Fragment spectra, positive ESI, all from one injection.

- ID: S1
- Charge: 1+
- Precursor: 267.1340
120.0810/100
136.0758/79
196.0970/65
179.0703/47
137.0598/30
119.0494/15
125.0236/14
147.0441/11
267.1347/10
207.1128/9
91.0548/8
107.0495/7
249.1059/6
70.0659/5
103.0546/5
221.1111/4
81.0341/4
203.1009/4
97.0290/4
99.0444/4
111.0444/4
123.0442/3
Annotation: Tentatively H-Thr-Phe-OH, CC(O)C(N)C(=O)NC(Cc1ccccc1)C(=O)O or a related isomer (C13H18N2O4, [M+H]+). Likely class: Carboxylic acids and derivatives. Estimated probability 0.66. Elutes at 450 s.
Candidates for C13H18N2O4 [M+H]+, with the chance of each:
- H-Thr-Phe-OH, CC(O)C(N)C(=O)NC(Cc1ccccc1)C(=O)O, p=21%
- not listed, p=79%
Fragment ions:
- m/z 267.1347 precursor
- m/z 207.1128 C11H15N2O2+ (C2H4O2 lost)
- m/z 196.0970 C10H14NO3+ (C3H5NO lost)
- m/z 179.0703 C10H11O3+ (C3H8N2O lost)
- m/z 147.0441 C9H7O2+ (C4H12N2O2 lost)
- m/z 137.0598 C8H9O2+ (C5H10N2O2 lost)
- m/z 136.0758 C8H10NO+ (C5H9NO3 lost)
- m/z 125.0236 C6H5O3+ (C7H14N2O lost)
- m/z 120.0810 C8H10N+ (C5H9NO4 lost)
- m/z 119.0494 C8H7O+ (C5H12N2O3 lost)
- m/z 107.0495 C7H7O+ (C6H12N2O3 lost)
- m/z 103.0546 C8H7+ (C5H12N2O4 lost)
- m/z 91.0548 C7H7+ (C6H12N2O4 lost)
- m/z 81.0341 C5H5O+ (C8H14N2O3 lost)
- m/z 70.0659 C4H8N+ (C9H11NO4 lost)

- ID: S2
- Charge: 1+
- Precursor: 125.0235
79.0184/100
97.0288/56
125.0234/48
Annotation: Likely formula C6H4O3 ([M+H]+, ion C6H5O3+). Estimated probability 0.87. Elutes at 450 s.
Candidates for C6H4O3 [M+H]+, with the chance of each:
- 2,5-Furandicarboxaldehyde, O=Cc1ccc(C=O)o1, p=30%
- 2-oxopyran-4-carbaldehyde, O=Cc1ccoc(=O)c1, p=13%
- oxepine-2,7-dione, O=c1ccccc(=O)o1, p=10%
- 7,8-dioxabicyclo[4.2.0]octa-1,3,5-trien-2-ol, Oc1cccc2ooc12, p=9%
- O=c1ccccoc1=O (in silico), p=4%
- not listed, p=34%
Fragment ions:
- m/z 125.0234 precursor
- m/z 97.0288 C5H5O2+ (CO lost)
- m/z 79.0184 C5H3O+ (CH2O2 lost)

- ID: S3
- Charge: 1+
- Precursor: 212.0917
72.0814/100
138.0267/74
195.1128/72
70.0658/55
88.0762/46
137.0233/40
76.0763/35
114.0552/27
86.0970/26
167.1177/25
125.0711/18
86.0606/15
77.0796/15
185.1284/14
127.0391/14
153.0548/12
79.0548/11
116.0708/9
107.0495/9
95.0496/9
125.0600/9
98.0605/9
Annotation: Ion formula probably C10H14NO4+. Another ion of the same compound would help confirm this. Estimated probability 0.74. Elutes at 451 s.
Fragment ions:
- m/z 153.0548 C8H9O3+ (C2H5NO lost)
- m/z 137.0233 C7H5O3+ (C3H9NO lost)
- m/z 127.0391 C6H7O3+ (C4H7NO lost)
- m/z 125.0600 C7H9O2+ (C3H5NO2 lost)
- m/z 116.0708 C5H10NO2+ (C5H4O2 lost)
- m/z 114.0552 C5H8NO2+ (C5H6O2 lost)
- m/z 107.0495 C7H7O+ (C3H7NO3 lost)
- m/z 98.0605 C5H8NO+ (C5H6O3 lost)
- m/z 95.0496 C6H7O+ (C4H7NO3 lost)
- m/z 88.0762 C4H10NO+ (C6H4O3 lost)
- m/z 86.0606 C4H8NO+ (C6H6O3 lost)
- m/z 79.0548 C6H7+ (C4H7NO4 lost)
- m/z 76.0763 C3H10NO+ (C7H4O3 lost)
- m/z 72.0814 C4H10N+ (C6H4O4 lost)
- m/z 70.0658 C4H8N+ (C6H6O4 lost)

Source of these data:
Source given for the study: Streptomyces
Acquired on: Q Exactive
Genotype: wild type
Extract: methanol
Data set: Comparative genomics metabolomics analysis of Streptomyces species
